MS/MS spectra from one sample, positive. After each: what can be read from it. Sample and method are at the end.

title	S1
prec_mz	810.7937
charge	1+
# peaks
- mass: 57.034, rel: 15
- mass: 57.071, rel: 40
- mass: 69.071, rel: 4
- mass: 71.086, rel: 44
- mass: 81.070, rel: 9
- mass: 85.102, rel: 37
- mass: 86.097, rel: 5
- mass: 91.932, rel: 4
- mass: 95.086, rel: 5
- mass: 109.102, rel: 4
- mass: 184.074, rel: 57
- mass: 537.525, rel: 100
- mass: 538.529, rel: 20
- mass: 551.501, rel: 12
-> Small ions: 85.102 C6H13+, 71.086 C5H11+, 57.071 C4H9+. Eluted at 17.3 min.

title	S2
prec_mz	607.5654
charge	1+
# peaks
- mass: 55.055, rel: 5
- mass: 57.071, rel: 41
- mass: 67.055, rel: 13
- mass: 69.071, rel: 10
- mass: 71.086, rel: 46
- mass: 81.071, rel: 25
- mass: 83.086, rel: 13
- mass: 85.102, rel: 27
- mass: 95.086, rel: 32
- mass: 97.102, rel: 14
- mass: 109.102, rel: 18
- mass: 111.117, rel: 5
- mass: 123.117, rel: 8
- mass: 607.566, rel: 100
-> Main product ions: 95.086 C7H11+, 71.086 C5H11+, 57.071 C4H9+. C39H75O4+; most likely C39H76O5 as [M+H-H2O]+. No structure assigned. Class: Glycerolipids. Eluted at 15.2 min.

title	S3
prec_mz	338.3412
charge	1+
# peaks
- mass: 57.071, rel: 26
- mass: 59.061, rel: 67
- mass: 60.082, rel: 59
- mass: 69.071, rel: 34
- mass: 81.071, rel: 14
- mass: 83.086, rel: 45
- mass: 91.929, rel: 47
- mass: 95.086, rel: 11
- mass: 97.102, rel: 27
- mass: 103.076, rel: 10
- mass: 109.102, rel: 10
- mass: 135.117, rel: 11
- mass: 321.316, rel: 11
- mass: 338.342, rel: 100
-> Precursor loses NH3 to 321.316. Fragments: 97.102 C7H13+, 83.086 C6H11+, 69.071 C5H9+, 60.082 C3H10N+. C22H44NO+; most likely C22H43NO as [M+H]+. No structure assigned. Eluted at 16.3 min.

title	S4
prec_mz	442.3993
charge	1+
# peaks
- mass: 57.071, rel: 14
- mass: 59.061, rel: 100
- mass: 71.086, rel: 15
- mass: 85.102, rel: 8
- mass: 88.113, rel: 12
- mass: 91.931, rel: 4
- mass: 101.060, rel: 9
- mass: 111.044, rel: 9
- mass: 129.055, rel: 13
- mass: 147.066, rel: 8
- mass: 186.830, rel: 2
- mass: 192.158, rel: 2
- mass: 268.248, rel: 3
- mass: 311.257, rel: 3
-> Ion formula probably C27H53O4+. What was isolated is the M+1 isotope of that ion. Eluted at 18.7 min.

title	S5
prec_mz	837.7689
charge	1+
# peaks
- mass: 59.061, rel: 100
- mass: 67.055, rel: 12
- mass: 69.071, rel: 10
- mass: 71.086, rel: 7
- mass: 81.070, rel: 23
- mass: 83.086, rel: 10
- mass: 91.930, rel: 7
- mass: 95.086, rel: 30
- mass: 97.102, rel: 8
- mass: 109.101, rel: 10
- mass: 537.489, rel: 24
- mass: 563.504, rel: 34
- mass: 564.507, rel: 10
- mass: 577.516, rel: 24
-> Ion formula probably C52H102NO6+. Class: Glycerolipids. What was isolated is the M+1 isotope of that ion. Eluted at 16.5 min.

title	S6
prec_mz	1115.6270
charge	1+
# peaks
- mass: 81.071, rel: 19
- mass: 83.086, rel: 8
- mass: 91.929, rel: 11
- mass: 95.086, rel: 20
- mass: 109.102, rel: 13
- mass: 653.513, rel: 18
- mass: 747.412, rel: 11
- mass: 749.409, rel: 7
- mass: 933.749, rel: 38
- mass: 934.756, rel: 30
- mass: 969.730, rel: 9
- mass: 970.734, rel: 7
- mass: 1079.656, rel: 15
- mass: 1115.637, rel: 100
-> Precursor loses HCl to 1079.656. Small ions: 109.102 C8H13+, 95.086 C7H11+, 81.071 C6H9+. Eluted at 15.5 min.

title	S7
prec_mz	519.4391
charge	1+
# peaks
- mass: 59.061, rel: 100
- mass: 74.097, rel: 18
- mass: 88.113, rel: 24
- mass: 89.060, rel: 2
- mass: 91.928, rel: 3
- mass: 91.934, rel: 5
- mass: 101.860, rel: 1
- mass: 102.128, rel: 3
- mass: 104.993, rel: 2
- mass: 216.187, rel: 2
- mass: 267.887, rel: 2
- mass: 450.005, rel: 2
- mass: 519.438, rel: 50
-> The ion is C31H60NaO4+. This ion alone may not settle the call. Much of the strong signal is not assigned to this ion. Eluted at 18.3 min.

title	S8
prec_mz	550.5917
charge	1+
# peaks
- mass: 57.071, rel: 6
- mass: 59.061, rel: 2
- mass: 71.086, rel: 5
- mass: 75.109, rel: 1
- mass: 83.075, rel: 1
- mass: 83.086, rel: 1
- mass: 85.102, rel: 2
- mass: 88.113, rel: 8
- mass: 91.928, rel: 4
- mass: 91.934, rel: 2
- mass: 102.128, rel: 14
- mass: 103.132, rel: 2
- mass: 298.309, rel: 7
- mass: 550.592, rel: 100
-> Tentatively N-octadecylnonadecanamide, CCCCCCCCCCCCCCCCCCNC(=O)CCCCCCCCCCCCCCCCCC or a related isomer (C37H75NO, [M+H]+). Class: Fatty Acyls. A better scan would help confirm this. Eluted at 15.9 min.
Chance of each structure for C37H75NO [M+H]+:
- 0.19 N-octadecylnonadecanamide, CCCCCCCCCCCCCCCCCCNC(=O)CCCCCCCCCCCCCCCCCC
- 0.19 N-methyl-N-octadecyloctadecanamide, CCCCCCCCCCCCCCCCCCN(C)C(=O)CCCCCCCCCCCCCCCCC
- 0.62 not listed

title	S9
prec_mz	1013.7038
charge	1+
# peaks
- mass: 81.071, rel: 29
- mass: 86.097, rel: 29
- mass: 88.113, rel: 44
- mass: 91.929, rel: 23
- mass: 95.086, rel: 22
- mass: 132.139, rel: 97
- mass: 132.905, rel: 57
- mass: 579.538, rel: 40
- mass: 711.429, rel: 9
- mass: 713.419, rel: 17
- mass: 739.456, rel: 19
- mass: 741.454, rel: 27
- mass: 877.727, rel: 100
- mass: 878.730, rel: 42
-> Small ions: 132.139 C7H18NO+, 88.113 C5H14N+, 86.097 C5H12N+. Eluted at 16.2 min.

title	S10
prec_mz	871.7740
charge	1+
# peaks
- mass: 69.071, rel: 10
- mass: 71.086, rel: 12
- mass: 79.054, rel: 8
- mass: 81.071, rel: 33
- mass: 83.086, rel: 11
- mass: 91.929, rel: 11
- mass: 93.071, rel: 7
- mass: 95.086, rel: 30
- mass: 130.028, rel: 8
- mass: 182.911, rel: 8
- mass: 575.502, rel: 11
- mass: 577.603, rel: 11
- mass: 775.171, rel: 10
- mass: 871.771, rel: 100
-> Assigned ions: 575.502 C37H67O4+, 95.086 C7H11+, 83.086 C6H11+, 81.071 C6H9+, 71.086 C5H11+, 69.071 C5H9+. Ion formula probably C56H103O6+. Eluted at 17.2 min.

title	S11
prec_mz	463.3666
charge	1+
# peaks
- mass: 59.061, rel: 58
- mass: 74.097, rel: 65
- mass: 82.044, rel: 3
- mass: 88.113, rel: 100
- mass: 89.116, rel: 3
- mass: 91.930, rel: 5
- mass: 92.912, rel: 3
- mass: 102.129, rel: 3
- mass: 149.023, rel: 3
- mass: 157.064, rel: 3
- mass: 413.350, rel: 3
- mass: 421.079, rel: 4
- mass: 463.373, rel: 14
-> Small ions: 88.113 C5H14N+, 74.097 C4H12N+, 59.061 C2H7N2+. Eluted at 18.4 min.

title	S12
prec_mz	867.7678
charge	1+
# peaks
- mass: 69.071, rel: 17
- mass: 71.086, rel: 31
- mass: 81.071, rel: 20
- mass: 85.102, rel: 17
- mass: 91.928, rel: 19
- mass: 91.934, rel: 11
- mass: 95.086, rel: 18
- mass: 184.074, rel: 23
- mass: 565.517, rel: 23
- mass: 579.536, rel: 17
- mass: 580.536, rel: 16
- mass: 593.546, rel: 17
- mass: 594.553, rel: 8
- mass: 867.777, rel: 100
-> Small ions: 95.086 C7H11+, 81.071 C6H9+, 71.086 C5H11+. Eluted at 17.3 min.

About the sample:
Organism or sample type: Homo sapiens
MS platform: Q-Exactive
Preparation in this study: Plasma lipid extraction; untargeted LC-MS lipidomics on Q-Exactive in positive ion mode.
Clinical group: early-stage lung cancer
Method: positive mode LC-MS, Q-Exactive
Material: plasma
Study: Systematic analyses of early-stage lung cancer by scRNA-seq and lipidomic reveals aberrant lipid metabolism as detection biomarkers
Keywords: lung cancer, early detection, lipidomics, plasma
